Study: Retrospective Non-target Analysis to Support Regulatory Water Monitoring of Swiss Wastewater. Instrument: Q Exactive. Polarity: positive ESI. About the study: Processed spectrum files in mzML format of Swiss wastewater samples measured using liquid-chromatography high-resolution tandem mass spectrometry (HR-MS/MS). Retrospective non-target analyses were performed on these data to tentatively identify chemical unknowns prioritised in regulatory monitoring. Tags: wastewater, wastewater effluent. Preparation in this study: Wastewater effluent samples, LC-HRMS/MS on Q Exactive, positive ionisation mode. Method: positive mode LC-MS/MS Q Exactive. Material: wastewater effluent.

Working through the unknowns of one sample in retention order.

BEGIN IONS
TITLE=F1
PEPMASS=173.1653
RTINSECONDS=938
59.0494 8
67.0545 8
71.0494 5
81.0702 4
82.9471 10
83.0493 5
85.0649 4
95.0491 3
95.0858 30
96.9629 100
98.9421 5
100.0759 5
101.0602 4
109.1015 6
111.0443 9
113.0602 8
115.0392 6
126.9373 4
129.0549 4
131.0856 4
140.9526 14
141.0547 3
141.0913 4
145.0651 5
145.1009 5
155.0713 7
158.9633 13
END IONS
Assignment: C9H21N2O+; most likely C9H20N2O as [M+H]+. No structure assigned.

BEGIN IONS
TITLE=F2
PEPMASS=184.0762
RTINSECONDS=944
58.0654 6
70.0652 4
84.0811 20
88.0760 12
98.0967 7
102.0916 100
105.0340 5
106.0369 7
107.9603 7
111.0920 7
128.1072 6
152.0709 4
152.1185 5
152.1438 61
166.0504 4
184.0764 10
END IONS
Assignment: Fragments with one fitting formula: 111.0920 C6H11N2+, 88.0760 C4H10NO+, 58.0654 C3H8N+.

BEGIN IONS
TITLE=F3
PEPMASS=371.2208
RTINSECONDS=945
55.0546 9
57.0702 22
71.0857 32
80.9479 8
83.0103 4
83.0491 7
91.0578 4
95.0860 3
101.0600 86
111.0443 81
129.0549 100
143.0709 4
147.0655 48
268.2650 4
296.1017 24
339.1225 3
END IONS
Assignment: Candidate ion formulas, none certain: C16H36O7P+ (78% of fragment height). Fragments with one fitting formula: 147.0655 C6H11O4+, 129.0549 C6H9O3+, 111.0443 C6H7O2+, 101.0600 C5H9O2+, 83.0491 C5H7O+, 71.0857 C5H11+, 57.0702 C4H9+, 55.0546 C4H7+.

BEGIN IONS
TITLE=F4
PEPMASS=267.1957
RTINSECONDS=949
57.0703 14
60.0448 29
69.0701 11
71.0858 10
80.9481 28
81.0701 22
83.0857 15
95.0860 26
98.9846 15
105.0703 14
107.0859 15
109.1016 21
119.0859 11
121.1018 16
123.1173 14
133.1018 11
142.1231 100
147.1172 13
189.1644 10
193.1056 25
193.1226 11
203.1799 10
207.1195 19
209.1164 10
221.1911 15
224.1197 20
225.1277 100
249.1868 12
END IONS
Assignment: Composition C16H27O3+; not identified further. This scan alone may not settle the call.

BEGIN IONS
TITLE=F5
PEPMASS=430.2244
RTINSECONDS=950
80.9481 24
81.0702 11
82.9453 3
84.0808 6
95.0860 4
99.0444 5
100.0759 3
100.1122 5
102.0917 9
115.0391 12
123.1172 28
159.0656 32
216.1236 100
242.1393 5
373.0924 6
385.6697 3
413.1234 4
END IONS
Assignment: Candidate ion formulas, none certain: C24H32NO6+ (71% of fragment height). Fragments with one fitting formula: 159.0656 C7H11O4+, 123.1172 C9H15+, 115.0391 C5H7O3+, 102.0917 C5H12NO+, 100.1122 C6H14N+, 84.0808 C5H10N+, 81.0702 C6H9+.

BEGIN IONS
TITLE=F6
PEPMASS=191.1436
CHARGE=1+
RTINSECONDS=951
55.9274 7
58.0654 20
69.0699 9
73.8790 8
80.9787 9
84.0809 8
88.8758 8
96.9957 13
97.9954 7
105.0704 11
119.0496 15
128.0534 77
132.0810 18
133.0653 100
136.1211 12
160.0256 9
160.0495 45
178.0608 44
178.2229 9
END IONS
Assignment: Best ion formula, uncertain: C13H19O+. This spectrum alone may not be enough to confirm it. Much of the strong signal is not assigned to this ion.

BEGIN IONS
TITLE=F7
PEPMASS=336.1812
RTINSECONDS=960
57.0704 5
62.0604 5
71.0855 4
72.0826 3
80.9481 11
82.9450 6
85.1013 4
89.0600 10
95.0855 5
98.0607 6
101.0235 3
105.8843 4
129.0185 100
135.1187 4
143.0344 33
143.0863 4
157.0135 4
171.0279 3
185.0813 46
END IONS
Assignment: Candidate ion formulas, none certain: C18H26NO5+ (77% of fragment height). Assuming C18H26NO5+: fragment formulas: 185.0813 C9H13O4+, 143.0344 C6H7O4+, 129.0185 C5H5O4+, 98.0607 C5H8NO+, 95.0855 C7H11+, 85.1013 C6H13+, 62.0604 C2H8NO+, 57.0704 C4H9+.

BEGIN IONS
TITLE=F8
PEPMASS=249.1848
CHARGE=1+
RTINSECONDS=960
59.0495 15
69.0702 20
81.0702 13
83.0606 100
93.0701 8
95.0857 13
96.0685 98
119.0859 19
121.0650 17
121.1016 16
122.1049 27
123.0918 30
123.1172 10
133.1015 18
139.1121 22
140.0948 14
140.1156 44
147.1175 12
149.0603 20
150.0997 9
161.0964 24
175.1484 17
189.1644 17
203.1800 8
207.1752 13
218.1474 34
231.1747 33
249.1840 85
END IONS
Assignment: C16H25O2+; most likely C16H24O2 as [M+H]+. No structure assigned.

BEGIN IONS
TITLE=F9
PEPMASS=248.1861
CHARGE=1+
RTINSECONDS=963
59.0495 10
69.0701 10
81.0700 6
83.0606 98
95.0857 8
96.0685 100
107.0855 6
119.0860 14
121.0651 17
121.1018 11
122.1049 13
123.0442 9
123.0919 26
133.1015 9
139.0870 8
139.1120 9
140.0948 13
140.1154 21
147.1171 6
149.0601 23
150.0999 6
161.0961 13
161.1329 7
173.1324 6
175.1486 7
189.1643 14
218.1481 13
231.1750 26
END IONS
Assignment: Fragments with one fitting formula: 123.0919 C7H11N2+, 83.0606 C4H7N2+, 69.0701 C5H9+, 59.0495 C3H7O+.

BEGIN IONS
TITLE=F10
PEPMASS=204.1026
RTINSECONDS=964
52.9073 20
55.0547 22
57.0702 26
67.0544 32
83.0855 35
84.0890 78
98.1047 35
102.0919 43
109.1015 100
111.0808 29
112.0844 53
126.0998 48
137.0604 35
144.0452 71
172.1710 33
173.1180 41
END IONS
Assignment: Best ion formula, uncertain: C12H14NO2+. This spectrum alone may not be enough to confirm it.

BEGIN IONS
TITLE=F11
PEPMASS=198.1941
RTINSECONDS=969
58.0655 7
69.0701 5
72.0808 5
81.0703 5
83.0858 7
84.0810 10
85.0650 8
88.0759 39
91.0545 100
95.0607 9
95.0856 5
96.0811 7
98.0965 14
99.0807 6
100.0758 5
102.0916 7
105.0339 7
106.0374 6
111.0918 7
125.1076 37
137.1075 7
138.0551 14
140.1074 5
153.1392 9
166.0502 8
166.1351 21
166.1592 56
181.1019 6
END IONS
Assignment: No confident match or formula.

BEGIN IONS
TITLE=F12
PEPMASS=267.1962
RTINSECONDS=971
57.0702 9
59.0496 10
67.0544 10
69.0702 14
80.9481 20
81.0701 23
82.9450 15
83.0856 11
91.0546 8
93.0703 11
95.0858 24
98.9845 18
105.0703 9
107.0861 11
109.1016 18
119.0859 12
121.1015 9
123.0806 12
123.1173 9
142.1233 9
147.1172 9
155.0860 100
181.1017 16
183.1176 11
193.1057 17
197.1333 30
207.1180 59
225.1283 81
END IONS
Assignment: Best ion formula, uncertain: C16H27O3+. This scan alone may not settle the call. Much of the strong signal is not assigned to this ion.

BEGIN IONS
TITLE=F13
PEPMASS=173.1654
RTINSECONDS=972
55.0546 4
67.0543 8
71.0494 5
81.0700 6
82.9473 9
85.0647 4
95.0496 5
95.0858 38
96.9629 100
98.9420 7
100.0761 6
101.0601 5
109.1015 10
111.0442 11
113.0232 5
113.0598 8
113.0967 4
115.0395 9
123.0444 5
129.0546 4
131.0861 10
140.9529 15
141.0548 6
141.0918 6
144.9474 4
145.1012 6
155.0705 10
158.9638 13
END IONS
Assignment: C9H21N2O+; most likely C9H20N2O as [M+H]+. No structure assigned.

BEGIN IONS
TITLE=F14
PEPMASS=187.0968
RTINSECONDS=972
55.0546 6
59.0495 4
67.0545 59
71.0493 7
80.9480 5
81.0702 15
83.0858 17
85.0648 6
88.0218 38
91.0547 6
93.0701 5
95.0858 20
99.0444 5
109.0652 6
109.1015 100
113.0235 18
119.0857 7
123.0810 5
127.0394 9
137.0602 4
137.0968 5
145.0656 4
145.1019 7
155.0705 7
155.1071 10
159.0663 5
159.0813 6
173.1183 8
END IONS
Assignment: C9H15O4+; most likely C9H14O4 as [M+H]+. No structure assigned.
Peaks: 55.0546 = C4H7+ | 59.0495 = C3H7O+ | 67.0545 = C5H7+ | 71.0493 = C4H7O+ | 81.0702 = C6H9+ | 83.0858 = C6H11+ | 85.0648 = C5H9O+ | 91.0547 = C7H7+ loss of C2H8O4 | 93.0701 = C7H9+ loss of C2H6O4 | 95.0858 = C7H11+ loss of C2H4O4 | 99.0444 = C5H7O2+ loss of C4H8O2 | 109.0652 = C7H9O+ loss of C2H6O3 | 109.1015 = C8H13+ loss of CH2O4 | 113.0235 = C5H5O3+ loss of C4H10O | 123.0810 = C8H11O+ loss of CH2O2 + H2O | 127.0394 = C6H7O3+ loss of C3H8O | 137.0602 = C8H9O2+ loss of CH6O2 | 155.0705 = C8H11O3+ loss of CH4O | 159.0663 = C7H11O4+ loss of C2H4

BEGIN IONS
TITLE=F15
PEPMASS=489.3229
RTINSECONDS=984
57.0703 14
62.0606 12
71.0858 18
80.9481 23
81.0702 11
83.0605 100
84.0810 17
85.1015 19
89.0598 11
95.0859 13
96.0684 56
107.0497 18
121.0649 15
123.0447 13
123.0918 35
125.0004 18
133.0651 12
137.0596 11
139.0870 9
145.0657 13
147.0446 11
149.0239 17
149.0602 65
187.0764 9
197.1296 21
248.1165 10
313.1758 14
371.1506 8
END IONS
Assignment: Fragments with one fitting formula: 139.0870 C7H11N2O+, 123.0918 C7H11N2+, 123.0447 C7H7O2+, 121.0649 C8H9O+, 107.0497 C7H7O+, 95.0859 C7H11+, 89.0598 C4H9O2+, 85.1015 C6H13+, 84.0810 C5H10N+, 83.0605 C4H7N2+, 81.0702 C6H9+, 71.0858 C5H11+, 62.0606 C2H8NO+, 57.0703 C4H9+. Often a marker: 84.0810 (lysine or pipecolate immonium); isomers are possible.
